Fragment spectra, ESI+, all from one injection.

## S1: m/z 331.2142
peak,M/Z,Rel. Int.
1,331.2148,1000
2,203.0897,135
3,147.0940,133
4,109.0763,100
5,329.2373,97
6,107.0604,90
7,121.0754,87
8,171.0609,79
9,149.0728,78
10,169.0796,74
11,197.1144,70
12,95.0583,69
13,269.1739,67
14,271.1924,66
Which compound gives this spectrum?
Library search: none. No confident formula. Mass differences fit C2H4O2 to 271.1924. Fragments with one fitting formula: 121.0754 C7H9N2+, 109.0763 C6H9N2+, 107.0604 C6H7N2+. RT = 350 s

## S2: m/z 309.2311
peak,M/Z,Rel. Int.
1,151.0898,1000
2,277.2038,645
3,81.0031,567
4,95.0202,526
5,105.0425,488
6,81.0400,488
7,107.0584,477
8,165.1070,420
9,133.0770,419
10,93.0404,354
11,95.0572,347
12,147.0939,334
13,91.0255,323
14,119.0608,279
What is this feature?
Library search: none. No confident formula. Mass differences fit CH4O to 277.2038. Fragments with one fitting formula: 119.0608 C7H7N2+. RT = 351 s

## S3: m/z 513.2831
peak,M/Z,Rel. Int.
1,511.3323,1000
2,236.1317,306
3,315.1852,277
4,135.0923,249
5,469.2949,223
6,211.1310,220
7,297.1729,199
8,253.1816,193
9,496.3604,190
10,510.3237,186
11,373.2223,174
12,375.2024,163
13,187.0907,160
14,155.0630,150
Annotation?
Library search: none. No confident formula. RT = 352 s

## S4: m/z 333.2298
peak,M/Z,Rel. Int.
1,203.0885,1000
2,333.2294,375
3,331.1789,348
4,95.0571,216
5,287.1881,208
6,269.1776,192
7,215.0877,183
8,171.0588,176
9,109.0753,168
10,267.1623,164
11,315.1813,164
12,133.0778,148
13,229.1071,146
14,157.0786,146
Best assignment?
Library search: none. No confident formula. Mass differences fit C2H6O to 287.1881. Fragments with one fitting formula: 109.0753 C6H9N2+. RT = 356 s

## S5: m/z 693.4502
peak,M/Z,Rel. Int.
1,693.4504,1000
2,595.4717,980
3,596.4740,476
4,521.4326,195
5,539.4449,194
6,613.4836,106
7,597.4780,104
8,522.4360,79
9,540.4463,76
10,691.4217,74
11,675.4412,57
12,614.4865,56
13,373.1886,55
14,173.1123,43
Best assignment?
C39H66O8P+; most likely C39H65O8P as [M+H]+. No structure assigned. A better scan would help confirm this. RT = 358 s.
Fragment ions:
  693.4504 precursor
  675.4412 C39H64O7P+ loss of H2O
  613.4836 C39H65O5+ loss of HPO3
  595.4717 C39H63O4+ loss of H3PO4

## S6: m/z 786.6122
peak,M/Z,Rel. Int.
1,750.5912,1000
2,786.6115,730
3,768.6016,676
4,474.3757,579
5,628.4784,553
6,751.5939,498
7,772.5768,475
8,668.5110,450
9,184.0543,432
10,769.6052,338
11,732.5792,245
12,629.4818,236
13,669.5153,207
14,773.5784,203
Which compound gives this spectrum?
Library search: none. No confident formula. Mass differences fit H2O to 768.6016, 2 H2O to 750.5912, 3 H2O to 732.5792. RT = 358 s

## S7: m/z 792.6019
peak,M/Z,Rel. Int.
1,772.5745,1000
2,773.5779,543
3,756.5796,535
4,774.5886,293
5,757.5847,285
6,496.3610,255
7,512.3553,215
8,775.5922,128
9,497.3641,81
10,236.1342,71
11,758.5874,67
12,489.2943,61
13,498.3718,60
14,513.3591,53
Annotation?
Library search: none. No confident formula. Mass differences fit H2O to 774.5886, 2 H2O to 756.5796. RT = 358 s

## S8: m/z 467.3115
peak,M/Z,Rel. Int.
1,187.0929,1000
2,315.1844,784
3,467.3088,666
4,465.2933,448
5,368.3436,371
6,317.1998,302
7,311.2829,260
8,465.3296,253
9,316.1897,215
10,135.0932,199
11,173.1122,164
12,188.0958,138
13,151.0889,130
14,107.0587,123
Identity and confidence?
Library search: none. No confident formula. RT = 360 s

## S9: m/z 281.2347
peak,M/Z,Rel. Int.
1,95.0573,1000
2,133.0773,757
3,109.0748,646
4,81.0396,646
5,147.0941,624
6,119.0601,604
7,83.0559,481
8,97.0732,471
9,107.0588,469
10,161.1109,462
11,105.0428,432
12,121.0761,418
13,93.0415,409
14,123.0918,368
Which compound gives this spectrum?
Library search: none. No confident formula. Fragments with one fitting formula: 123.0918 C7H11N2+, 121.0761 C7H9N2+. RT = 360 s

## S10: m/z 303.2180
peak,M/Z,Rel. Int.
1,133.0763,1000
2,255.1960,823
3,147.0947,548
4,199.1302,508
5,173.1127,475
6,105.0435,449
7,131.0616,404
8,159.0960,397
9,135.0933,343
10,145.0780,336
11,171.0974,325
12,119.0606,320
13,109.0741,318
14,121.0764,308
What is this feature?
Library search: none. No confident formula. Fragments with one fitting formula: 133.0763 C8H9N2+, 121.0764 C7H9N2+, 119.0606 C7H7N2+. RT = 361 s

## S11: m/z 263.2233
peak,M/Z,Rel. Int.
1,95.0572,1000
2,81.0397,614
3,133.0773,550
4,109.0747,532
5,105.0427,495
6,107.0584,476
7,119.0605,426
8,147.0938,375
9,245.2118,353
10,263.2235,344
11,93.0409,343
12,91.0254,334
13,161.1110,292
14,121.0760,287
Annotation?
Tentative composition C14H31O4+. May be an in-source fragment. Much of the strong signal is not assigned to this ion. RT = 362 s

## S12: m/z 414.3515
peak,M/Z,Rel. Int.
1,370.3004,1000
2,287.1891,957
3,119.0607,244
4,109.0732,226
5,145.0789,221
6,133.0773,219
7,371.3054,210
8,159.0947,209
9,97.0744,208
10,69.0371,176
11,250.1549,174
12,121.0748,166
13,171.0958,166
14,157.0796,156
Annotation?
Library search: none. No confident formula. Fragments with one fitting formula: 119.0607 C7H7N2+. RT = 366 s

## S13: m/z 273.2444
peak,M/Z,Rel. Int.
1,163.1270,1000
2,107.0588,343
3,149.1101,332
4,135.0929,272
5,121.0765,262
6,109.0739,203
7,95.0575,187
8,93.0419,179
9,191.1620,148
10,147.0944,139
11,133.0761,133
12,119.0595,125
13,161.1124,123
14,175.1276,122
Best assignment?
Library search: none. No confident formula. RT = 372 s

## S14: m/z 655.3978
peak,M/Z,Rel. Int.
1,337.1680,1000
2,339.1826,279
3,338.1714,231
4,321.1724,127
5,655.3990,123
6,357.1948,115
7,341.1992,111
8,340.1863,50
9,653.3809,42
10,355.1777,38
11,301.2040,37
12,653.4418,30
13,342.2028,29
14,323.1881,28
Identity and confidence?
C40H56NaO6+; most likely C40H56O6 as [M+Na]+. No structure assigned. Much of the strong signal is not assigned to this ion. RT = 373 s

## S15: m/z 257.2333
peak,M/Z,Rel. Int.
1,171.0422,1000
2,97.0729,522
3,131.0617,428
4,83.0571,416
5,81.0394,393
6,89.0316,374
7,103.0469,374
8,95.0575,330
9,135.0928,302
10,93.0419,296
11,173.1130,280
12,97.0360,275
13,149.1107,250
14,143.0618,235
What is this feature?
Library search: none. No confident formula. RT = 374 s

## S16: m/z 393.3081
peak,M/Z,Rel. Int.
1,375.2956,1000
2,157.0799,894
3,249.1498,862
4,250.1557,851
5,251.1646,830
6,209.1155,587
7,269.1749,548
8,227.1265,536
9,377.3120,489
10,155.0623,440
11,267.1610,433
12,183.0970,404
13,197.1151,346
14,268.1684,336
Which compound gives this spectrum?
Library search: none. No confident formula. Mass differences fit H2O to 375.2956. RT = 377 s

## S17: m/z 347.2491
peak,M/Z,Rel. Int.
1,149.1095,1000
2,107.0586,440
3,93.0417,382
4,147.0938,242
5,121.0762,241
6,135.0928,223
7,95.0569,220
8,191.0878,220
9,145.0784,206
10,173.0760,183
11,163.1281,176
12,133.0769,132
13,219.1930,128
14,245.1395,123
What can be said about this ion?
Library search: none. No confident formula. Fragments with one fitting formula: 121.0762 C7H9N2+. RT = 378 s

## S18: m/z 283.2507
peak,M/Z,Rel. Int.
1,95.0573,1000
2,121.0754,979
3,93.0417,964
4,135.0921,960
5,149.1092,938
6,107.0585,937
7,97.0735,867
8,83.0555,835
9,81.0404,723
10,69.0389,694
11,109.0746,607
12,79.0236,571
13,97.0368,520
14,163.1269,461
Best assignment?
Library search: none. No confident formula. RT = 379 s

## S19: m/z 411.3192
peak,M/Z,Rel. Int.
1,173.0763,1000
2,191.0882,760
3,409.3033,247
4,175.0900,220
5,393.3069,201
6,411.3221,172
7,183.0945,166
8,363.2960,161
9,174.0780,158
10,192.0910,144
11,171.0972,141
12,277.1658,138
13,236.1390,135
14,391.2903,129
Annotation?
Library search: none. No confident formula. Mass differences fit H2O to 393.3069. RT = 380 s

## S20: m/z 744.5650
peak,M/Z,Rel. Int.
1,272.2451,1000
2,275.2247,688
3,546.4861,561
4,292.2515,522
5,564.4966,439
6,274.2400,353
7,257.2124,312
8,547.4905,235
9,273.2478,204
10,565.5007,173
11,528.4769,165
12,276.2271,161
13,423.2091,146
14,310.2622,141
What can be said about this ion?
Tentative composition C41H78NO10+. RT = 382 s

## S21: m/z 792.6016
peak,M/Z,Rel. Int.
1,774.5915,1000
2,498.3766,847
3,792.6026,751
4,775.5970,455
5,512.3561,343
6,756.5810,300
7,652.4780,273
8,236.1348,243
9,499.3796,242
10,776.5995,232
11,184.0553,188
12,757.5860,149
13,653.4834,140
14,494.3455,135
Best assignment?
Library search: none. No confident formula. Mass differences fit H2O to 774.5915, 2 H2O to 756.5810. RT = 383 s

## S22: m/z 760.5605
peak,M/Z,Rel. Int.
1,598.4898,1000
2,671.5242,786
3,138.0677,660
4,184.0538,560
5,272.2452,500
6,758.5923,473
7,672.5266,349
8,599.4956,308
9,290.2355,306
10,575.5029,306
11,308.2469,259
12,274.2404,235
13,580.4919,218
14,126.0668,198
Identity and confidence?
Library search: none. No confident formula. RT = 383 s

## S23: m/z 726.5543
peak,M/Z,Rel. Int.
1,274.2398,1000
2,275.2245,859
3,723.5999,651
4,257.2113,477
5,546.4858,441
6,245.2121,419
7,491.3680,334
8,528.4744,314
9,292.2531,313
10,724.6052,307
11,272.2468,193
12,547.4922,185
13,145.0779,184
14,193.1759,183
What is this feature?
Tentative composition C41H76NO9+. A better scan would help confirm this. RT = 385 s

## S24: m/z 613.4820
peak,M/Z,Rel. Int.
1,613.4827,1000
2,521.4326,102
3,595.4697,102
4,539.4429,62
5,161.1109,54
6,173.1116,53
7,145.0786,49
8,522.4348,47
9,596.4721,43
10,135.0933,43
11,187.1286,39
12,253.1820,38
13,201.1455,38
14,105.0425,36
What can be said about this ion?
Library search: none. No confident formula. Mass differences fit H2O to 595.4697. RT = 388 s

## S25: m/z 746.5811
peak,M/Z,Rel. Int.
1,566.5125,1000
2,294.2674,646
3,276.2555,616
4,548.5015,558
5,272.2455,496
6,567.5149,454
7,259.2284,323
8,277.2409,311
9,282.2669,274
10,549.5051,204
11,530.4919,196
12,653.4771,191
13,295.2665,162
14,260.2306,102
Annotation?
Tentatively the lipid HexCer 35:1;O4 (C41H79NO10, [M+H]+). RT = 392 s.
Fragment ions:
  566.5125 C35H68NO4+
  548.5015 C35H66NO3+
  277.2409 C18H31NO+•
  259.2284 C18H29N+•

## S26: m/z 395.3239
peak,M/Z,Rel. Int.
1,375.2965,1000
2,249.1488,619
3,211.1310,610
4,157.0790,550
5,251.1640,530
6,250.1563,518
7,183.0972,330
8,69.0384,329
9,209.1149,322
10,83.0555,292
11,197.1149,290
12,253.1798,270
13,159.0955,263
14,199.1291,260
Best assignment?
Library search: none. No confident formula. RT = 392 s

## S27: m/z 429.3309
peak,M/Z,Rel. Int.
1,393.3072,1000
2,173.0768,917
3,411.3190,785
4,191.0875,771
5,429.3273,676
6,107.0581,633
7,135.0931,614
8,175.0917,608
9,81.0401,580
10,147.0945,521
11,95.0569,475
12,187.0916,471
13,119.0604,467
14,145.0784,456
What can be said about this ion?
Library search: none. No confident formula. Mass differences fit H2O to 411.3190. Fragments with one fitting formula: 119.0604 C7H7N2+. RT = 395 s

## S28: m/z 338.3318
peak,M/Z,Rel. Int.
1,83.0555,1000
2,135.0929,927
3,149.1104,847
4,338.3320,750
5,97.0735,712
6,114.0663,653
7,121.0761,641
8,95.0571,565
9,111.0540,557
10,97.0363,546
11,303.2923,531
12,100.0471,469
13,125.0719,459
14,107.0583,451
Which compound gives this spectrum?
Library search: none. No confident formula. Fragments with one fitting formula: 121.0761 C7H9N2+. RT = 408 s

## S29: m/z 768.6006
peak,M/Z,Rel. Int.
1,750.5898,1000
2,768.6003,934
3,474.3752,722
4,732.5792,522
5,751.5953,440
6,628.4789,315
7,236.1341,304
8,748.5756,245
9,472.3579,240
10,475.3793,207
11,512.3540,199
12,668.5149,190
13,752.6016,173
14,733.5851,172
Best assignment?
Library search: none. No confident formula. Mass differences fit H2O to 750.5898, 2 H2O to 732.5792. RT = 412 s

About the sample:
Organism or sample type: Cortinarius collinitus
MS platform: impact HD
Sample: material: mushroom fruiting body tissue; setting: wild collected, mushroom festival, rural; extract: methanol
Dataset: Mount Pisgah Mushrooms 2019 Samples
Keywords: Mushrooms, Mount Pisgah
